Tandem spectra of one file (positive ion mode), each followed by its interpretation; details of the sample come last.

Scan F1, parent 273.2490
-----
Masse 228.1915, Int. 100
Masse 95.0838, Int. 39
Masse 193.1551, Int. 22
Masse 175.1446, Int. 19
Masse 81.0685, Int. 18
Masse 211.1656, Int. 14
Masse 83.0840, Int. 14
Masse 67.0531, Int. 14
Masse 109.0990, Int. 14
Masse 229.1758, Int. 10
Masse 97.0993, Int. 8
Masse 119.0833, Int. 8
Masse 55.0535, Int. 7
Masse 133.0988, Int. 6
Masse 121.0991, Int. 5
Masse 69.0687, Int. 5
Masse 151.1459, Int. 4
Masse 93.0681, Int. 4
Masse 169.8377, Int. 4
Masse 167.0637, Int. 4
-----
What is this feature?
Losses from the precursor: C2H7N to 228.1915. Fragments with one fitting formula: 55.0535 C4H7+. No formula scored well. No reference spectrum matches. Observed at 361 s.

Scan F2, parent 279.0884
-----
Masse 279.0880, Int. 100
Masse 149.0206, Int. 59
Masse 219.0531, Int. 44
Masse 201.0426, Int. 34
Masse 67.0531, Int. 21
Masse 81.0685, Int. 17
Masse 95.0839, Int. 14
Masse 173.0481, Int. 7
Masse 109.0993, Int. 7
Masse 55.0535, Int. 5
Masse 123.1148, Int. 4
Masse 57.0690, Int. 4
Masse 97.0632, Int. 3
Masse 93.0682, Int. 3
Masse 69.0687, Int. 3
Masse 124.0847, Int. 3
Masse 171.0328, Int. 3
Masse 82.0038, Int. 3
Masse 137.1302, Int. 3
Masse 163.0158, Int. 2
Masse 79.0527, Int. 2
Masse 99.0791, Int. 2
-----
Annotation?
Fragments with one fitting formula: 57.0690 C4H9+, 55.0535 C4H7+. No formula scored well. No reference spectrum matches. Observed at 349 s.

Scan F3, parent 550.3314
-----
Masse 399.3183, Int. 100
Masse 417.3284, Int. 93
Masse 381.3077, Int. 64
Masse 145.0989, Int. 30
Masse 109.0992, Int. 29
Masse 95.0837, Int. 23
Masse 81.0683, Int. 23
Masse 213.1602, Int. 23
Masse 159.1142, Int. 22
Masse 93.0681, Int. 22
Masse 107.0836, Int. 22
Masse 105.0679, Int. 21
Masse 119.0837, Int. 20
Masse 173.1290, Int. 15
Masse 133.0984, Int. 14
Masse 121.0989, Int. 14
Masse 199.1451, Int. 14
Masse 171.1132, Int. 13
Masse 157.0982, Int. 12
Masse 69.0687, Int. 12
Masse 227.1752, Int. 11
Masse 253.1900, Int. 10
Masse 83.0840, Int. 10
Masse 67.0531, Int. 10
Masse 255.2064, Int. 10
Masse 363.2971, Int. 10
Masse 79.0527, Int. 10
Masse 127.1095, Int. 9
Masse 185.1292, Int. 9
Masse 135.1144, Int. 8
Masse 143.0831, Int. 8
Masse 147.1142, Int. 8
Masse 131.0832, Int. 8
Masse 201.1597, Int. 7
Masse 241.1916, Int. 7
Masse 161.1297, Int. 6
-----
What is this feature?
Composition C27H50NO8S+; not identified further. What was isolated is the M+2 isotope of that ion. Observed at 348 s.

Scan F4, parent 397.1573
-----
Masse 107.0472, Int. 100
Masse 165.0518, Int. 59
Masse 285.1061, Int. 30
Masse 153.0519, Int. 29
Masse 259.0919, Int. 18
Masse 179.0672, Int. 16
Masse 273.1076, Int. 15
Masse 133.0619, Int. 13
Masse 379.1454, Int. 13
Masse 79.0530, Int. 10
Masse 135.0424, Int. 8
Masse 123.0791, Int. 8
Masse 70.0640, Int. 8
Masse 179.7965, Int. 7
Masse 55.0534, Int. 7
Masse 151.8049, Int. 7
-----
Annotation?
Losses from the precursor: H2O to 379.1454. Fragments with one fitting formula: 70.0640 C4H8N+, 55.0534 C4H7+. Candidate ion formulas, none certain: C16H26N2NaO8+ 0.47. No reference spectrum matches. Observed at 357 s.

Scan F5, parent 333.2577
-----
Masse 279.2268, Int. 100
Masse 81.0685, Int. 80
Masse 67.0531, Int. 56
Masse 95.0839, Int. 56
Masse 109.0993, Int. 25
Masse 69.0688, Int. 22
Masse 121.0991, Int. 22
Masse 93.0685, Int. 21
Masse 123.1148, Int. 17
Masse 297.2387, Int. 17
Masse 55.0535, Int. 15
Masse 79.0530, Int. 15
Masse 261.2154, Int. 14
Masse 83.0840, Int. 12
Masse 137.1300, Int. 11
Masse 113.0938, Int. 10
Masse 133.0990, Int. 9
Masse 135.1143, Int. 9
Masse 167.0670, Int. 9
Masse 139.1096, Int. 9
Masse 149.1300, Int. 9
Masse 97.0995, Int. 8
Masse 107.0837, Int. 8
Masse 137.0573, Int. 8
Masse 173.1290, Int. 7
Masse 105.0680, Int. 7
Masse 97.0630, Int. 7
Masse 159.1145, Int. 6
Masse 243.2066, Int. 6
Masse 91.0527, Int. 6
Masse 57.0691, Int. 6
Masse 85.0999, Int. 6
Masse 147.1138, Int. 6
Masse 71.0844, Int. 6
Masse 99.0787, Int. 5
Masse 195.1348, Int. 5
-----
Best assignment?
Losses from the precursor: 3 H2O to 279.2268. Fragments with one fitting formula: 71.0844 C5H11+, 69.0688 C5H9+, 57.0691 C4H9+, 55.0535 C4H7+. No formula scored well. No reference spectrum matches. Observed at 355 s.

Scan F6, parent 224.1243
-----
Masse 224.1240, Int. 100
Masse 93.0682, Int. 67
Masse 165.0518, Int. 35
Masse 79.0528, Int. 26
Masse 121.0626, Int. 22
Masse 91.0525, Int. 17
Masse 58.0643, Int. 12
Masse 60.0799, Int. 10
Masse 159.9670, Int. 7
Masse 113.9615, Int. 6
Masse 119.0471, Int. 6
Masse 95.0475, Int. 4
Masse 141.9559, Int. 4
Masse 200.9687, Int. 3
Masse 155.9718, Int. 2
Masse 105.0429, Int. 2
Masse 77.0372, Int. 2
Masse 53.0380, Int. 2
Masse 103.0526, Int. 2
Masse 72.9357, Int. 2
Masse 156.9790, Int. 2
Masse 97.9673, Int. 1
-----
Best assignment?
Losses from the precursor: C3H9N to 165.0518. Fragments with one fitting formula: 60.0799 C3H10N+, 58.0643 C3H8N+. No formula scored well. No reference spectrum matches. Observed at 347 s.

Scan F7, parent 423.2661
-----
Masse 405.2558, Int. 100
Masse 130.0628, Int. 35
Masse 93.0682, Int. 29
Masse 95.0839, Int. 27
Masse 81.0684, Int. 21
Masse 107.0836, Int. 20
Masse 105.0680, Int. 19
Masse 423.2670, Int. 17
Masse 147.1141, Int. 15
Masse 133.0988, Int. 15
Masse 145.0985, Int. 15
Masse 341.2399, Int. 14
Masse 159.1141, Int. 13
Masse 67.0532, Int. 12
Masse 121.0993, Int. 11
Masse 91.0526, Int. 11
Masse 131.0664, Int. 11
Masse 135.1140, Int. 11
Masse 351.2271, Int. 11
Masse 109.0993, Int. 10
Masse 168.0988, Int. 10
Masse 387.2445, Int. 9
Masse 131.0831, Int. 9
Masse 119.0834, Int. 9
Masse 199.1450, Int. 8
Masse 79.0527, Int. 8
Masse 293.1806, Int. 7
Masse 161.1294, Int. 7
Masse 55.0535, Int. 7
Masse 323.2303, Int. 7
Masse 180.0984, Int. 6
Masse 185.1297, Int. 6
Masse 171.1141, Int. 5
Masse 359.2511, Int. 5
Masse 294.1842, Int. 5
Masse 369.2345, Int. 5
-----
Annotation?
Losses from the precursor: H2O to 405.2558. Fragments with one fitting formula: 55.0535 C4H7+. No formula scored well. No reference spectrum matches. Observed at 356 s.

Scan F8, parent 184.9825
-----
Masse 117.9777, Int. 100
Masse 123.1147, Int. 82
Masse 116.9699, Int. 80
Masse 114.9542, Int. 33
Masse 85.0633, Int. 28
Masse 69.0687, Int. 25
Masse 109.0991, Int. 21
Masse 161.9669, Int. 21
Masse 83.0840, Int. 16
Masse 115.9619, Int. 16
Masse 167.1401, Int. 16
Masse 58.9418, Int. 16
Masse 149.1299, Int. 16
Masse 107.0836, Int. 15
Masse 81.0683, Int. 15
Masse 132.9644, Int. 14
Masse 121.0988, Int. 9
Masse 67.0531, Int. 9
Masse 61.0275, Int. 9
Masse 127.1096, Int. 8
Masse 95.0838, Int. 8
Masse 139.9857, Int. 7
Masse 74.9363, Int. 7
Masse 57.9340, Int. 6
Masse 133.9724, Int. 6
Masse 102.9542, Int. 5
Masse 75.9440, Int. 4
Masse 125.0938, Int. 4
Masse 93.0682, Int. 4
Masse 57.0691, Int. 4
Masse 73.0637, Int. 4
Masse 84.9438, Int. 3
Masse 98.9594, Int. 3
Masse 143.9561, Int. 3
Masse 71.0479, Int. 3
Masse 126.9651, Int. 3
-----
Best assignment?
Likely inorganic or metal-containing ion. This scan alone may not settle the call. (p = 0.78). Observed at 346 s.

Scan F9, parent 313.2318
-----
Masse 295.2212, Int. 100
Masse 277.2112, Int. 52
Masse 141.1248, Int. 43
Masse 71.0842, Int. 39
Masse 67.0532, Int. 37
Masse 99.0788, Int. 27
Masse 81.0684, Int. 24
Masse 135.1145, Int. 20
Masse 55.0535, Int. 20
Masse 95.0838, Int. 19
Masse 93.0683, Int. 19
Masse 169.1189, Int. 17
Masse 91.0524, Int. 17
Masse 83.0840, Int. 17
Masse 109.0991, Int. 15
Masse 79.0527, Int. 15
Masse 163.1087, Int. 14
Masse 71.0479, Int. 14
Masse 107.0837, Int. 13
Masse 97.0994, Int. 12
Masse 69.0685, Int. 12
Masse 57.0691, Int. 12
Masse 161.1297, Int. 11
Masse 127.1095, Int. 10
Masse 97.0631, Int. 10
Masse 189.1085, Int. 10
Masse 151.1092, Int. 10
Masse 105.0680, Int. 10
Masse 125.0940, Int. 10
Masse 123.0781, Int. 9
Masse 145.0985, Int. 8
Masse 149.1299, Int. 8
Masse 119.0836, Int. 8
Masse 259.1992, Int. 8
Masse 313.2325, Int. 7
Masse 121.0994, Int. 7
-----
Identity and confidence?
Losses from the precursor: H2O to 295.2212, 2 H2O to 277.2112. Fragments with one fitting formula: 57.0691 C4H9+, 55.0535 C4H7+. No formula scored well. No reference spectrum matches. Observed at 364 s.

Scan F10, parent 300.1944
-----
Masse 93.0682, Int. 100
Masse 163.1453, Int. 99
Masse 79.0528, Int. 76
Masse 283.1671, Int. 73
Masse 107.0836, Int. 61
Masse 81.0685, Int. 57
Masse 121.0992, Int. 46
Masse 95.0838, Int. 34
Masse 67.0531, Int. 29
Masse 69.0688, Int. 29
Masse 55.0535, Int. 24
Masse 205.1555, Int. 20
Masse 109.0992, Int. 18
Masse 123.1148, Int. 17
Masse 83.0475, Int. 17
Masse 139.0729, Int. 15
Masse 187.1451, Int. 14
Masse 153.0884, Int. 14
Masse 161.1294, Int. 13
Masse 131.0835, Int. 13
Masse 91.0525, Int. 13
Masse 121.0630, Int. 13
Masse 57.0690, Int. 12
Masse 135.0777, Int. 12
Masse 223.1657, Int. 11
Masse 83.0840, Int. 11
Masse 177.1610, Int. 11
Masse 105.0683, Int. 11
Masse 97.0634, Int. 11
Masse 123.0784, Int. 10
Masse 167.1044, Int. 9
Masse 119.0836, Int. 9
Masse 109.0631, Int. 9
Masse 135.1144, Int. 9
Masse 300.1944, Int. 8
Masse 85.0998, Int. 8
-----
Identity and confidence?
Losses from the precursor: NH3 to 283.1671. Fragments with one fitting formula: 69.0688 C5H9+, 57.0690 C4H9+, 55.0535 C4H7+. No formula scored well. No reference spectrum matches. Observed at 350 s.

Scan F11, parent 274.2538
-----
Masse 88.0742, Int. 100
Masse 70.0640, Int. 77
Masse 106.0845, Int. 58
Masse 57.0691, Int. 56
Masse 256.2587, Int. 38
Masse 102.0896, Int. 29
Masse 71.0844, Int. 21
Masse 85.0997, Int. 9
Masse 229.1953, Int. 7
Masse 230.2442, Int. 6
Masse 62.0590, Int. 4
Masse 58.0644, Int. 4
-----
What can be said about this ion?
Fragments with one fitting formula: 71.0844 C5H11+, 70.0640 C4H8N+, 57.0691 C4H9+. No formula scored well. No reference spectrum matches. Observed at 362 s.

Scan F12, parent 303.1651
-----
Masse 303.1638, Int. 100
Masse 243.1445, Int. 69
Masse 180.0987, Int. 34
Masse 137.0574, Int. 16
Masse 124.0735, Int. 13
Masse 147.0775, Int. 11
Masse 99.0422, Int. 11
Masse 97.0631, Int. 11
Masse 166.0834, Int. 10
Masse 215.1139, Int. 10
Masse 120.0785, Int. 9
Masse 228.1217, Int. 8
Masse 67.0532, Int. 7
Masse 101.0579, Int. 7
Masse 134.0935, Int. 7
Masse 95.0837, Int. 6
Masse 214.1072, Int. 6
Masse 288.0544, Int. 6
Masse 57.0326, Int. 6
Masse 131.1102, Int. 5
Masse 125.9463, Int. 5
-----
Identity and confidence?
Losses from the precursor: C2H4O2 to 243.1445. Fragments with one fitting formula: 57.0326 C3H5O+. No formula scored well. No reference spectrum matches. Observed at 346 s.

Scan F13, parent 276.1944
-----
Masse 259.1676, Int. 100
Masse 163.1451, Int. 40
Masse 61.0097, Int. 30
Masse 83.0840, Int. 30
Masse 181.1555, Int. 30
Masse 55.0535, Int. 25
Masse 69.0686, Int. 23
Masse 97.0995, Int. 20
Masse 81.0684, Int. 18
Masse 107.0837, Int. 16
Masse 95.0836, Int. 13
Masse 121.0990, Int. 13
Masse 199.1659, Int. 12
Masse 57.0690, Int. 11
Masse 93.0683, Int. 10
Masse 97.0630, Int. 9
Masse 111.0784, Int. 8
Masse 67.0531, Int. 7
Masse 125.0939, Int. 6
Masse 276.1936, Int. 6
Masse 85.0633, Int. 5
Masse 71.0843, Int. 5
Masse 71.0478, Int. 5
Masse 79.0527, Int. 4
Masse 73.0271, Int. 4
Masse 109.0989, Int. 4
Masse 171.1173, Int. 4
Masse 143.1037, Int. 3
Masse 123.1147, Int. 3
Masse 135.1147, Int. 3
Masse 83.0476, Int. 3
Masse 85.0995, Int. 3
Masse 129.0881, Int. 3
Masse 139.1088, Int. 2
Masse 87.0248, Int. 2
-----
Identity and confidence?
Losses from the precursor: NH3 to 259.1676. Fragments with one fitting formula: 57.0690 C4H9+, 55.0535 C4H7+. No formula scored well. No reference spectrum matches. Observed at 348 s.

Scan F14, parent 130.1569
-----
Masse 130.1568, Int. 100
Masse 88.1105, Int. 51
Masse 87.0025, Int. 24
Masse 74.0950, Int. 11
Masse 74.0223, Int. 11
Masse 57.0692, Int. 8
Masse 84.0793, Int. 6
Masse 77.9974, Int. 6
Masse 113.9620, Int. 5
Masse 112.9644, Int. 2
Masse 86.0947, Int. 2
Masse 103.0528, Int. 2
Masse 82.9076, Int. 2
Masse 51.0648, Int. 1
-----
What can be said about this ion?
Losses from the precursor: C3H6 to 88.1105, C4H8 to 74.0950. Fragments with one fitting formula: 57.0692 C4H9+. No formula scored well. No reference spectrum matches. Observed at 345 s.

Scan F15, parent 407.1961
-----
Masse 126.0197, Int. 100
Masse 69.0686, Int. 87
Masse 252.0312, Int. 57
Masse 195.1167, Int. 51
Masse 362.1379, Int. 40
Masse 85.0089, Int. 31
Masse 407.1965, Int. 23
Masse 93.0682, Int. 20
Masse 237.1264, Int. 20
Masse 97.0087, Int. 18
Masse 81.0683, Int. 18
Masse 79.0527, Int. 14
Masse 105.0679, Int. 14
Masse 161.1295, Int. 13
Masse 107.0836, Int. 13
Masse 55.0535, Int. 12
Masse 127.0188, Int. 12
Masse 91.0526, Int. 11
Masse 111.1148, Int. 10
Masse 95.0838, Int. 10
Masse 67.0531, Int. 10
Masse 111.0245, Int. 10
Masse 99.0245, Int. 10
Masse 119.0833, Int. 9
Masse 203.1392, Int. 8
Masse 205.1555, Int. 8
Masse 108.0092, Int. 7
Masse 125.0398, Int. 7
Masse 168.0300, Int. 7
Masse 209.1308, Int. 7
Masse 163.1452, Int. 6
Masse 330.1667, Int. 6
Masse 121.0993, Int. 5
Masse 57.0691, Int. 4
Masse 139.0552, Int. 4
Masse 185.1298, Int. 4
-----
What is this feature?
Losses from the precursor: C2H7N to 362.1379. Fragments with one fitting formula: 55.0535 C4H7+. No formula scored well. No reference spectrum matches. Observed at 348 s.

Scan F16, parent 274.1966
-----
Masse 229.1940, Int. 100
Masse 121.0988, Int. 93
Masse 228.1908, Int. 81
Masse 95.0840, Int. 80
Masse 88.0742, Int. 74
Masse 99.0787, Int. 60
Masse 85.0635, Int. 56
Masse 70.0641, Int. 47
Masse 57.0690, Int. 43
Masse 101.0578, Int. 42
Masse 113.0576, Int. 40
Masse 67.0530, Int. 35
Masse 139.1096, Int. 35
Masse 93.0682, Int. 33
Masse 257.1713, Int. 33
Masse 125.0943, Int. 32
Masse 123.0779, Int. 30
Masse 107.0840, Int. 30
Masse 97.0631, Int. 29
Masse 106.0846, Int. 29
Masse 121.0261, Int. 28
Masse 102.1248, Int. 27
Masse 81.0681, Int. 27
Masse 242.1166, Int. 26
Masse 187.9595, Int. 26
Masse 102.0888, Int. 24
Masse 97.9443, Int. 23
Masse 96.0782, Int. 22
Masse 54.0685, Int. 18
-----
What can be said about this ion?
Losses from the precursor: CH2O2 to 228.1908. Fragments with one fitting formula: 70.0641 C4H8N+, 57.0690 C4H9+. No formula scored well. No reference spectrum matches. Observed at 359 s.

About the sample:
Organism or sample type: Mus musculus
Acquired on: Q Exactive
Study: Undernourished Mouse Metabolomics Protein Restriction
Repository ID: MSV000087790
